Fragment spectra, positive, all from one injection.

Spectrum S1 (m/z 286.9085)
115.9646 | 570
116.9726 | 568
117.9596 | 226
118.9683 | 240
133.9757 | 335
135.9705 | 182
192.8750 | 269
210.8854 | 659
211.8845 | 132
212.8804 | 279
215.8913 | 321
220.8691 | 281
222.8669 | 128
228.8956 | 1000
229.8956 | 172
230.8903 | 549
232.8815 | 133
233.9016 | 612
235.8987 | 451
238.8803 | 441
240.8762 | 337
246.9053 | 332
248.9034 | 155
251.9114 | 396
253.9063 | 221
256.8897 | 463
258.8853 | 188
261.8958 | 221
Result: Likely inorganic or metal-containing ion. Estimated probability 0.80. Retention 672 s.

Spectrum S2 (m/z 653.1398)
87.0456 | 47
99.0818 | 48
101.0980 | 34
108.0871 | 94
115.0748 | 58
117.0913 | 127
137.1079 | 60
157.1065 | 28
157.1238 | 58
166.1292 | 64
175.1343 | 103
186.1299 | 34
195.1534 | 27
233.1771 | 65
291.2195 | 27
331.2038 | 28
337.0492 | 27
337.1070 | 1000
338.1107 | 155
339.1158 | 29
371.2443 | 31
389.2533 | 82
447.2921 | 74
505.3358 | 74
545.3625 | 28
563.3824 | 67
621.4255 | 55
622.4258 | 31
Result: Small ions: 157.1238 C9H17O2+, 137.1079 C8H13N2+. No confident formula. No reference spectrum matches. Retention 673 s.

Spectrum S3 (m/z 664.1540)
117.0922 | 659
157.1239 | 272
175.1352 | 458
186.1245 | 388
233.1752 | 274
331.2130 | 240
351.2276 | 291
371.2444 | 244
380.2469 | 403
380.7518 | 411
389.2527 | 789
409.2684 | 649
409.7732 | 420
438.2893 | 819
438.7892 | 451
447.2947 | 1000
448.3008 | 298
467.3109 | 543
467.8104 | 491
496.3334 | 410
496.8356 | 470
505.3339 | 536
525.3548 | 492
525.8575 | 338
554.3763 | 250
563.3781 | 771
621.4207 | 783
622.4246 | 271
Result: Small ions: 157.1239 C9H17O2+, 117.0922 C6H13O2+. No confident formula. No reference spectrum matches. Retention 675 s.

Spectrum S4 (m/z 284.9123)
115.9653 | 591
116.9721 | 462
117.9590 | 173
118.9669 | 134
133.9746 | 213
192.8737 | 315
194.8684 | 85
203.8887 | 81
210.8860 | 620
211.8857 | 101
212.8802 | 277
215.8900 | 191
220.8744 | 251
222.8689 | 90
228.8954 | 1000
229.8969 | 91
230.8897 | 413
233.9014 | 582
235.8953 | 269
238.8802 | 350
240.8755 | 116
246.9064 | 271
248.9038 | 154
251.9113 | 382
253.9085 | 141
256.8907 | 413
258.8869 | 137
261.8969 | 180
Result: Likely inorganic or metal-containing ion. Estimated probability 0.80. Retention 677 s.

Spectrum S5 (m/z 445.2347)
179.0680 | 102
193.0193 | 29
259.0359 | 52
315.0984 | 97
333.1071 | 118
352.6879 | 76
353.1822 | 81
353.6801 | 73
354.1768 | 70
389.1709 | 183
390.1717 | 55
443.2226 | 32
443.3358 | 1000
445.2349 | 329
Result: Tentative composition C20H39NaO7P+. Some main peaks are unassigned, so the spectrum may be mixed. Retention 679 s.

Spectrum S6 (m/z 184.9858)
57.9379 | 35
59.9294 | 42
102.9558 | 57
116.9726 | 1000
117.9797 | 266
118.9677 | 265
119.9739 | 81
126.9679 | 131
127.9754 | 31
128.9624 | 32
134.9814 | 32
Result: Likely inorganic or metal-containing ion. Estimated probability 0.80. Retention 701 s.

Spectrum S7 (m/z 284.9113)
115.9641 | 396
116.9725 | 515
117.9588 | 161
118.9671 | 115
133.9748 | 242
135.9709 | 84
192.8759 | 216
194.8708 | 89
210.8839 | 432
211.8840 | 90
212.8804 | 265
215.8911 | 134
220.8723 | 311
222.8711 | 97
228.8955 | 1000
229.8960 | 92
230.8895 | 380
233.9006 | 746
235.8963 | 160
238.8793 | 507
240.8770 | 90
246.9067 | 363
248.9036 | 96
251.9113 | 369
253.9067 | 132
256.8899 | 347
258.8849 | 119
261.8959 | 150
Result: Likely inorganic or metal-containing ion. Estimated probability 0.80. Retention 708 s.

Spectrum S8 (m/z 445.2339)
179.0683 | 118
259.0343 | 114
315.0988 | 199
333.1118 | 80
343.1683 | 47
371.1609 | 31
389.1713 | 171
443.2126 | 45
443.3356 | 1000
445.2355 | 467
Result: Tentative composition C20H39NaO7P+. Retention 710 s.

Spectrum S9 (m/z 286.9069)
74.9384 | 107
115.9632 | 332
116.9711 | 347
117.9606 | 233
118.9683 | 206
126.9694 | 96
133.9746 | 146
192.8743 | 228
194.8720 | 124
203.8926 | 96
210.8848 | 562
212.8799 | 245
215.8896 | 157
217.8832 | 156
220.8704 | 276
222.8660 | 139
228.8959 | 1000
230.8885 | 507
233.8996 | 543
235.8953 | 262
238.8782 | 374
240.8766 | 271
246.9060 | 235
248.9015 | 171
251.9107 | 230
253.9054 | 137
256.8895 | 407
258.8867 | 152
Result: Likely inorganic or metal-containing ion. Estimated probability 0.80. Retention 716 s.

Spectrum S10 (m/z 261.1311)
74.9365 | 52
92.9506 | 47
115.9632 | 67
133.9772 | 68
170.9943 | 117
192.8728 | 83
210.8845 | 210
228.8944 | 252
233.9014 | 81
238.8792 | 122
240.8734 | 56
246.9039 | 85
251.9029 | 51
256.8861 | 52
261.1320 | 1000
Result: Likely inorganic or metal-containing ion. Estimated probability 0.80. Retention 720 s.

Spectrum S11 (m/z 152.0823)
83.0605 | 230 "C4H7N2+ (loss of C3H3NO)"
92.0488 | 106 "C6H6N+ (loss of CH4N2O)"
94.0668 | 106
96.0827 | 166
105.0440 | 141 "C6H5N2+ (loss of CH5NO)"
107.0601 | 113 "C6H7N2+ (loss of CH3NO)"
107.0717 | 140
108.0683 | 175 "C6H8N2+•"
109.0533 | 122 "C6H7NO+•"
109.0753 | 581 "C6H9N2+ (loss of HNCO)"
110.0715 | 1000 "C5H8N3+ (loss of C2H2O)"
111.0908 | 103
122.0812 | 259
123.0870 | 120
124.0879 | 640 "C6H10N3+ (loss of CO)"
125.1077 | 215
135.0908 | 375
136.1005 | 308
Result: Likely formula C7H9N3O ([M+H]+, ion C7H10N3O+). Estimated probability 0.89. Retention 728 s.
Ranked candidates for C7H11N3O2 [M+H-H2O]+: 1-Methyl-L-histidine, Cn1cnc(CC(N)C(=O)O)c1 17%; not listed 83%

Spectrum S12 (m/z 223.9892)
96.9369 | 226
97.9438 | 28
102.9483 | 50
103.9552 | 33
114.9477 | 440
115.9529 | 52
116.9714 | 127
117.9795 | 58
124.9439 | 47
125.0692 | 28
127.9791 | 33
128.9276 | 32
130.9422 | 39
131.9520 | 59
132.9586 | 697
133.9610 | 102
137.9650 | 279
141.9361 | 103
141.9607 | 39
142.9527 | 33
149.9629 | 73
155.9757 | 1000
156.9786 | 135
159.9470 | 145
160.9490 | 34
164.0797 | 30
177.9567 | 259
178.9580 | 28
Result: Likely inorganic or metal-containing ion. Estimated probability 0.80. Retention 728 s.

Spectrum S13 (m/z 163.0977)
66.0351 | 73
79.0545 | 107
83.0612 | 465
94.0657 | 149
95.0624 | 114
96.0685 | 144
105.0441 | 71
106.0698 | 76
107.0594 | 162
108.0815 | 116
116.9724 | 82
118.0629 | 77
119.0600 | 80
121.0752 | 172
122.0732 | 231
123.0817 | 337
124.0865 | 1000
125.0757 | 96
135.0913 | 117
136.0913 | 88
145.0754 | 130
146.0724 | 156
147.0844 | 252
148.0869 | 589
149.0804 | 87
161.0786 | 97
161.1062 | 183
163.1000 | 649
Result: Tentative formulas, best first: C8H11N4+ (score 0.93, explains 51%). Under C8H11N4+: main product ions: 146.0724 C8H8N3+, 124.0865 C6H10N3+, 119.0600 C7H7N2+, 108.0815 C7H10N+, 105.0441 C6H5N2+, 94.0657 C6H8N+, 83.0612 C4H7N2+, 79.0545 C6H7+, 66.0351 C4H4N+. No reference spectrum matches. Retention 730 s.

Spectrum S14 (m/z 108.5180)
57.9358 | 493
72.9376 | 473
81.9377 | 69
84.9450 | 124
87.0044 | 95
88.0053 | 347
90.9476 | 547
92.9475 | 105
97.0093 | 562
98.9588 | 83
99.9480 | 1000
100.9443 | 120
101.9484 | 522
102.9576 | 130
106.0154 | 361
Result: Likely inorganic or metal-containing ion. A better scan would help confirm this. Estimated probability 0.77. Retention 734 s.

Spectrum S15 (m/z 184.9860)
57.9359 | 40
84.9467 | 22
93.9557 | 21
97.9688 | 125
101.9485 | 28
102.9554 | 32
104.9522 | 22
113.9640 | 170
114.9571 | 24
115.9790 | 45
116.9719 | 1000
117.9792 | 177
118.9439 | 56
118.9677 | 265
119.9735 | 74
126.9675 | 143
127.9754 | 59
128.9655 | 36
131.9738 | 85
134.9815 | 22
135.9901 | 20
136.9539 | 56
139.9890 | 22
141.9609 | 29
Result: Likely inorganic or metal-containing ion. Estimated probability 0.80. Retention 735 s.

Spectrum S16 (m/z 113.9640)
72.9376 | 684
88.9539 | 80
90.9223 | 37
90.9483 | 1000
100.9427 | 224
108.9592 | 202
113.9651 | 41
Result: Likely inorganic or metal-containing ion. Estimated probability 0.80. Retention 741 s.

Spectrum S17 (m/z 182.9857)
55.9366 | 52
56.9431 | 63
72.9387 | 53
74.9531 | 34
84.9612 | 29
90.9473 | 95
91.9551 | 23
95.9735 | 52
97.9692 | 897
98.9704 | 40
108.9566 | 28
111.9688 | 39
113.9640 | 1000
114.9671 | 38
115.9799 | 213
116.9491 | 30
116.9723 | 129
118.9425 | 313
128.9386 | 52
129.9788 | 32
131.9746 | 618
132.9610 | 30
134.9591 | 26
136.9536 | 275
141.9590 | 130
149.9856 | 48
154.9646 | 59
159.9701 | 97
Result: Likely inorganic or metal-containing ion. Estimated probability 0.80. Retention 745 s.

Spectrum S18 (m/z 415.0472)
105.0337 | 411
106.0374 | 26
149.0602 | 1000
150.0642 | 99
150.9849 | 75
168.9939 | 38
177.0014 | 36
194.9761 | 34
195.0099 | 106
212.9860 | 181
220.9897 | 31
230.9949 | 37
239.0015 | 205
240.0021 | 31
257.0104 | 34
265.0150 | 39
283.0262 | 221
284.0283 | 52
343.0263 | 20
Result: No confident formula. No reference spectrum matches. Retention 745 s.

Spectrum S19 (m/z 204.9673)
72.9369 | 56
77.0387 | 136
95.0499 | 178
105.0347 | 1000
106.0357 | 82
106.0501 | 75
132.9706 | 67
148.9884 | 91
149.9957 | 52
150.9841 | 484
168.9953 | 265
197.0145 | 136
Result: No confident formula. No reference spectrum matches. Retention 750 s.

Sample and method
Sample origin: Homo sapiens
Acquired on: maXis
Study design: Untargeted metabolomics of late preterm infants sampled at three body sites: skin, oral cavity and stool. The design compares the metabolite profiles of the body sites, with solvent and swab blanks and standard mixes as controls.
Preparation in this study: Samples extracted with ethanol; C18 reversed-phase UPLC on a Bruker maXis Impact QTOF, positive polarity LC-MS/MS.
Material: oral cavity swab
Clinical group: healthy late preterm infant
Method: C18 RP-UPLC maXis Impact positive mode
